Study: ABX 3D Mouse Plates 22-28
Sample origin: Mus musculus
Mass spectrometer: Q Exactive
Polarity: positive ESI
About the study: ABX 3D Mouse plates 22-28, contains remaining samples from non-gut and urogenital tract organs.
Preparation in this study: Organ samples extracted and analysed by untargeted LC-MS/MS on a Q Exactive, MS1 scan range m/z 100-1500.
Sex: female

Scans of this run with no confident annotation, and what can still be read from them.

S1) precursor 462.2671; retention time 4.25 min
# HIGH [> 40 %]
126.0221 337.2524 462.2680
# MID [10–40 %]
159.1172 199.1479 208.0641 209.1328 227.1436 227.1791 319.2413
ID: Tentative composition C26H40NO4S+. Possibly formed in the source.
Fragment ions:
462.2680 = C26H40NO4S+ precursor
337.2524 = C24H33O+
319.2413 = C24H31+
227.1791 = C17H23+
227.1436 = C16H19O+
209.1328 = C16H17+
208.0641 = C7H14NO4S+
199.1479 = C15H19+
159.1172 = C12H15+
126.0221 = C2H8NO3S+

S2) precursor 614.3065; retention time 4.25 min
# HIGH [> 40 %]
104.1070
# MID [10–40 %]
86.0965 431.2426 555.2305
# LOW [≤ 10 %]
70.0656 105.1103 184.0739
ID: [M+Na]+ of C28H50NO10P; a weak lead is 2-(prostaglandin H2)-glycero-3-phosphocholine, CCCCCC(O)C=CC1C2CC(OO2)C1CC=CCCCC(=O)OC(CO)COP(=O)([O-])OCC[N+](C)(C)C or something close to it.
Fragment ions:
104.1070 = C5H14NO+
86.0965 = C5H12N+
Candidates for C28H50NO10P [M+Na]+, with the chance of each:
36% 2-(prostaglandin H2)-glycero-3-phosphocholine, CCCCCC(O)C=CC1C2CC(OO2)C1CC=CCCCC(=O)OC(CO)COP(=O)([O-])OCC[N+](C)(C)C
22% 2-(prostaglandin E2)-glycero-3-phosphocholine, CCCCCC(O)C=CC1C(O)CC(=O)C1CC=CCCCC(=O)OC(CO)COP(=O)([O-])OCC[N+](C)(C)C
42% none of these

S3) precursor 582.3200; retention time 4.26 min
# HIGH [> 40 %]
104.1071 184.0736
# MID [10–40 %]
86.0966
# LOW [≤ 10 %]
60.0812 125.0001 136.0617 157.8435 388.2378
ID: Tentative composition C30H49NO8P+.
Fragment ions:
184.0736 = C5H15NO4P+
104.1071 = C5H14NO+
86.0966 = C5H12N+

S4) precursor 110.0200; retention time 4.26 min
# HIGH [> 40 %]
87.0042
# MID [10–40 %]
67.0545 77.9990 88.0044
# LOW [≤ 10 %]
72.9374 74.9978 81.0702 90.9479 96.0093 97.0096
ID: Reads as magnesium adduct ion (MgC2H4N3O+). This scan alone may not settle the call.

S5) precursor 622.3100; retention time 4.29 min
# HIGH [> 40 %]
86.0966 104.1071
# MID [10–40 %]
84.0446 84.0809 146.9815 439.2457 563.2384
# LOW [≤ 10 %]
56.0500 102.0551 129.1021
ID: Tentative composition C30H50NNaO9P+. Another ion of the same compound would help confirm this.
Fragment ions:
563.2384 = C27H41NaO9P+
146.9815 = C2H5NaO4P+
104.1071 = C5H14NO+
102.0551 = C4H8NO2+
86.0966 = C5H12N+
84.0809 = C5H10N+
84.0446 = C4H6NO+
56.0500 = C3H6N+

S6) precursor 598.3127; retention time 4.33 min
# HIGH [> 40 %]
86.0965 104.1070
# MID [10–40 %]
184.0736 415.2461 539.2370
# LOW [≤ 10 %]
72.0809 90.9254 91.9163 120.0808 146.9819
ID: Tentative composition C28H50NNaO9P+.
Fragment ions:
539.2370 = C25H41NaO9P+
146.9819 = C2H5NaO4P+
120.0808 = C8H10N+
104.1070 = C5H14NO+
86.0965 = C5H12N+
72.0809 = C4H10N+

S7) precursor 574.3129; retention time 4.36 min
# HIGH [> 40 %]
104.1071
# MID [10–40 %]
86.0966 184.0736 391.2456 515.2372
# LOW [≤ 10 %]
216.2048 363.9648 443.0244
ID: A weak lead: LPC 18:2;O2, C26H50NO9P, [M+Na]+.
Fragment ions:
515.2372 = C23H41NaO9P+
391.2456 = C21H36NaO5+
104.1071 = C5H14NO+
86.0966 = C5H12N+

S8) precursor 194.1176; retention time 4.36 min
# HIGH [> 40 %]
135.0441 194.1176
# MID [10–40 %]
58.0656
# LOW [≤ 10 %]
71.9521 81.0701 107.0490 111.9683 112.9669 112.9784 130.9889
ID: C11H16NO2+; most likely C11H16NO2 as [M]+. No structure assigned.
Fragment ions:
194.1176 = C11H16NO2+ precursor
135.0441 = C8H7O2+
107.0490 = C7H7O+
58.0656 = C3H8N+
Candidates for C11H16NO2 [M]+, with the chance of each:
48% (4-carboxyphenyl)methyl-trimethylazanium, C[N+](C)(C)Cc1ccc(C(=O)O)cc1
3% (3-carboxyphenyl)methyl-trimethylazanium, C[N+](C)(C)Cc1cccc(C(=O)O)c1
49% none of these
